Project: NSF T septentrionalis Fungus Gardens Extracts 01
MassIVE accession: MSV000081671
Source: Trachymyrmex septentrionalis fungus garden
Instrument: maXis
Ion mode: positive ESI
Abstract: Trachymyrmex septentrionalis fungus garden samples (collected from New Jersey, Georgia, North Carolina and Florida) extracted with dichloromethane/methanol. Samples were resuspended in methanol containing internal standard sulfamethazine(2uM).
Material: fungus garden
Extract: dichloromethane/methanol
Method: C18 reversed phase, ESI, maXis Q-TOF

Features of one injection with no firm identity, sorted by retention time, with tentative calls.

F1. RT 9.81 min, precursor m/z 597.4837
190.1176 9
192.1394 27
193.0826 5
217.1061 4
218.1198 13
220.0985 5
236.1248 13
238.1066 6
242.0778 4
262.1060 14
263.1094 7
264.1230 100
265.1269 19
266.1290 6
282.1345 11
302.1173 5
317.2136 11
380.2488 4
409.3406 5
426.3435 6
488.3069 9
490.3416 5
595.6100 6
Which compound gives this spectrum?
Tentative composition C34H65N2O6+. Another ion of the same compound would help confirm this. Confidence 0.61.
Annotated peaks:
m/z 409.3406 C24H45N2O3+
m/z 317.2136 C23H27N+•
m/z 282.1345 C14H20NO5+
m/z 264.1230 C14H18NO4+
m/z 262.1060 C14H16NO4+
m/z 238.1066 C12H16NO4+
m/z 217.1061 C10H17O5+
m/z 193.0826 C6H13N2O5+

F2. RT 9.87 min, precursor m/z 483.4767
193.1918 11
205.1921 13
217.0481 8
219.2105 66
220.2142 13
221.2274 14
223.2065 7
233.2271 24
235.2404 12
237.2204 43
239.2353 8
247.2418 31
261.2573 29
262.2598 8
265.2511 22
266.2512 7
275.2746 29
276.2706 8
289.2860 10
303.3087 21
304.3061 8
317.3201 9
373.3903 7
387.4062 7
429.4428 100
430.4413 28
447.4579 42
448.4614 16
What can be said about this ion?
Tentative composition C31H63O3+. A better scan would help confirm this.

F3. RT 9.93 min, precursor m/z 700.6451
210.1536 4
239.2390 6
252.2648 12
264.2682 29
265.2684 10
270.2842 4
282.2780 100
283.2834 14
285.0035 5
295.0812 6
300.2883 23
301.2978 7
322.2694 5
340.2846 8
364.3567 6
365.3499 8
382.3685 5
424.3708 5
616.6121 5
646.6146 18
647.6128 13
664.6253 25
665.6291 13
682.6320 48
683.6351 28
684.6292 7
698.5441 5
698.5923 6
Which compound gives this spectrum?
C42H86NO6+; most likely C42H85NO6 as [M+H]+. No structure assigned. Likely class: Sphingolipids. Confidence 0.95.
Annotated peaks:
m/z 682.6320 C42H84NO5+ (loss of H2O)
m/z 664.6253 C42H82NO4+ (loss of 2 H2O)
m/z 646.6146 C42H80NO3+ (loss of 3 H2O)
m/z 382.3685 C24H48NO2+
m/z 364.3567 C24H46NO+
m/z 340.2846 C20H38NO3+
m/z 300.2883 C18H38NO2+
m/z 282.2780 C18H36NO+
m/z 264.2682 C18H34N+

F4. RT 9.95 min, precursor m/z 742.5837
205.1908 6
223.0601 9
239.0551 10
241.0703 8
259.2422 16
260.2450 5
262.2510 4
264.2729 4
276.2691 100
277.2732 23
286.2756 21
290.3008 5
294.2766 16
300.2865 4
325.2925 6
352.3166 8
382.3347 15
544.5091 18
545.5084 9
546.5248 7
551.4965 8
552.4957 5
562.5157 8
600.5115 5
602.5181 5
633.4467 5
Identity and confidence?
Probably HexCer 36:2;O3, C42H79NO9, as [M+H]+. A better scan would help confirm this. Confidence 0.89.
Annotated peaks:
m/z 552.4957 C34H66NO4+
m/z 546.5248 C36H68NO2+
m/z 545.5084 C40H65+
m/z 544.5091 C36H66NO2+
m/z 276.2691 C19H34N+
m/z 259.2422 C19H31+
m/z 241.0703 C11H13O6+
m/z 239.0551 C11H11O6+
m/z 223.0601 C11H11O5+

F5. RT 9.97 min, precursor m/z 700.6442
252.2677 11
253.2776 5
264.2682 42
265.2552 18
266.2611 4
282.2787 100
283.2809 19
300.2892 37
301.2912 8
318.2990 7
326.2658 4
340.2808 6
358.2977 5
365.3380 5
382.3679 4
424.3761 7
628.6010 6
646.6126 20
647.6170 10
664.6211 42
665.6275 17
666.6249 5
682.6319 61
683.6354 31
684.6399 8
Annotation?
C42H86NO6+; most likely C42H85NO6 as [M+H]+. No structure assigned. Confidence 0.99.
Annotated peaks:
m/z 682.6319 C42H84NO5+ (loss of H2O)
m/z 664.6211 C42H82NO4+ (loss of 2 H2O)
m/z 646.6126 C42H80NO3+ (loss of 3 H2O)
m/z 628.6010 C42H78NO2+ (loss of H8O4)
m/z 382.3679 C24H48NO2+
m/z 318.2990 C18H40NO3+
m/z 300.2892 C18H38NO2+
m/z 282.2787 C18H36NO+
m/z 264.2682 C18H34N+
m/z 252.2677 C17H34N+

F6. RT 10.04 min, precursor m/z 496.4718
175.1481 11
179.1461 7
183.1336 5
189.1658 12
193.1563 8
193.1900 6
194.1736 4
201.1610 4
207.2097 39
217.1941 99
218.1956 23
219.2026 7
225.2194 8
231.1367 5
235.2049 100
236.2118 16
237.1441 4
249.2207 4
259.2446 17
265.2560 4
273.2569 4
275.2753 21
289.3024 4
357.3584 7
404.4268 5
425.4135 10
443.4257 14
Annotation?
C31H62NO3+; most likely C31H58O3 as [M+NH4]+. No structure assigned. Confidence 0.74.
Annotated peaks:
m/z 443.4257 C31H55O+ (loss of 2 H2O + NH3)
m/z 425.4135 C31H53+ (loss of H9NO3)
m/z 249.2207 C17H29O+
m/z 235.2049 C16H27O+
m/z 217.1941 C16H25+
m/z 207.2097 C15H27+
m/z 175.1481 C13H19+

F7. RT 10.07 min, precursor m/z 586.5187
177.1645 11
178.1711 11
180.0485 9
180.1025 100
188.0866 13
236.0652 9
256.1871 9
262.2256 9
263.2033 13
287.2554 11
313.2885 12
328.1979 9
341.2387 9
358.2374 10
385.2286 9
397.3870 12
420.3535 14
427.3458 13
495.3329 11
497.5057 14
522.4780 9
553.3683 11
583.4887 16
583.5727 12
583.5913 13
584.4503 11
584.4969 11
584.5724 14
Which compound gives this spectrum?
Tentative composition C38H68NO3+.

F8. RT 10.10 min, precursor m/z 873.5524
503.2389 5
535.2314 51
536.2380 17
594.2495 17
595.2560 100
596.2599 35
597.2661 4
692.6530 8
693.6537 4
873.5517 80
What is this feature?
Tentative composition C54H73N4O6+. A better scan would help confirm this. Confidence 0.71.
Annotated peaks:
m/z 873.5517 precursor
m/z 595.2560 C34H35N4O6+
m/z 594.2495 C34H34N4O6+•
m/z 535.2314 C32H31N4O4+
